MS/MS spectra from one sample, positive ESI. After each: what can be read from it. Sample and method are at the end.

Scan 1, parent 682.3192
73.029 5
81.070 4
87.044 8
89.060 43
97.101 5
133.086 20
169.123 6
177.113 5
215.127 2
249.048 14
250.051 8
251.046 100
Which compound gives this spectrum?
Low-mass fragments fit 169.123 C10H17O2+, 97.101 C7H13+, 89.060 C4H9O2+, 87.044 C4H7O2+, 73.029 C3H5O2+. Formula candidates: C30H53NO14P+ (95% of fragment height). RT 312 s.

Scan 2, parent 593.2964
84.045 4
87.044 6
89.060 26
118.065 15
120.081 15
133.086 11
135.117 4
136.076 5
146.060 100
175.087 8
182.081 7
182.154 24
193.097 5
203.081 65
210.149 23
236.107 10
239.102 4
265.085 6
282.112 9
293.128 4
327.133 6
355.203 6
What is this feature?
Ion formula probably C32H41N4O7+. (p = 0.87). RT 318 s.
Assigned peaks: 84.045 C4H6NO+ | 87.044 C4H7O2+ | 118.065 C8H8N+ | 120.081 C8H10N+ | 135.117 C10H15+ | 136.076 C8H10NO+ | 146.060 C9H8NO+ | 175.087 C10H11N2O+ | 182.081 C9H12NO3+ | 182.154 C11H20NO+ | 193.097 C10H13N2O2+ | 203.081 C11H11N2O2+ | 210.149 C12H20NO2+ | 236.107 C16H14NO+ | 239.102 C11H15N2O4+ | 282.112 C17H16NO3+ | 293.128 C18H17N2O2+ | 327.133 C18H19N2O4+ | 355.203 C21H27N2O3+

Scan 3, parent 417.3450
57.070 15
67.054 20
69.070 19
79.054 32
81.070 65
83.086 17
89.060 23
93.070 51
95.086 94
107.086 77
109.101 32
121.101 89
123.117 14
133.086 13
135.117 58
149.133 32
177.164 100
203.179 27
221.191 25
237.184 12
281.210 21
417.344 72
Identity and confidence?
Ion formula probably C24H46N2NaO2+. This ion alone may not settle the call. (p = 0.76). RT 362 s.
Assigned peaks: 57.070 C4H9+ | 67.054 C5H7+ | 69.070 C5H9+ | 79.054 C6H7+ | 81.070 C6H9+ | 83.086 C6H11+ | 93.070 C7H9+ | 95.086 C7H11+ | 107.086 C8H11+ | 109.101 C8H13+ | 121.101 C9H13+ | 123.117 C9H15+ | 135.117 C10H15+ | 149.133 C11H17+ | 177.164 C13H21+ | 203.179 C15H23+ | 221.191 C15H25O+ | 237.184 C15H25O2+ | 417.344 C24H46N2NaO2+ (precursor)

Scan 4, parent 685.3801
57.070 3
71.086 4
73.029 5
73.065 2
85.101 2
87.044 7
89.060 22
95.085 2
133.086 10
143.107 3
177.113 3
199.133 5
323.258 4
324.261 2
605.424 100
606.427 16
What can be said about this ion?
Ion C30H62NaO13S+, likely [M+Na]+ of C30H62O13S; structure open. (p = 0.76). RT 363 s.
Assigned peaks: 73.029 C3H5O2+ | 87.044 C4H7O2+ | 89.060 C4H9O2+ | 199.133 C11H19O3+ | 323.258 C20H35O3+ | 605.424 C30H62NaO10+
Candidates for C30H62O13S [M+Na]+, with the chance of each: CCCCCCCCCCCCOCCOCCOCCOCCOCCOCCOCCOCCOCCOS(=O)(=O)O 0.48 | not listed 0.52

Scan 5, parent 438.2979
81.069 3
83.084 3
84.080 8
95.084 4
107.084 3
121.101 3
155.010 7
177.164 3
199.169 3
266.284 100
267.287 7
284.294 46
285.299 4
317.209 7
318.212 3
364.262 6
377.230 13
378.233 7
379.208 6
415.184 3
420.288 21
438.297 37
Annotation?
Probably LPE O-16:1, C21H44NO6P, as [M+H]+. (p = 0.90). RT 381 s.
Assigned peaks: 155.010 C3H8O5P+ | 266.284 C18H36N+ | 284.294 C18H38NO+ | 364.262 C18H39NO4P+ | 420.288 C21H43NO5P+ | 438.297 C21H45NO6P+ (precursor)

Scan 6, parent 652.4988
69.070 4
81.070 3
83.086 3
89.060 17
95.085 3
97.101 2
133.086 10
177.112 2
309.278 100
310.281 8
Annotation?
[M+NH4]+ of C34H66O10; a weak lead is CCCCCCCCC=CCCCCCCCC(=O)OCCOCCOCCOCCOCCOCCOCCOCCO or something close to it. Class: Fatty Acyls. (p = 0.59). RT 484 s.
Assigned peaks: 309.278 C20H37O2+
Candidates for C34H66O10 [M+NH4]+, with the chance of each: CCCCCCCCC=CCCCCCCCC(=O)OCCOCCOCCOCCOCCOCCOCCOCCO 0.59 | not listed 0.41

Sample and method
Source: Homo sapiens
Acquired on: Q Exactive
Study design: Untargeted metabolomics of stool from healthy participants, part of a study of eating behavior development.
Material: stool
Method: C18 RP-UHPLC, Q Exactive, positive mode
Extract: ethanol-water (9:1)
Clinical group: healthy
Study: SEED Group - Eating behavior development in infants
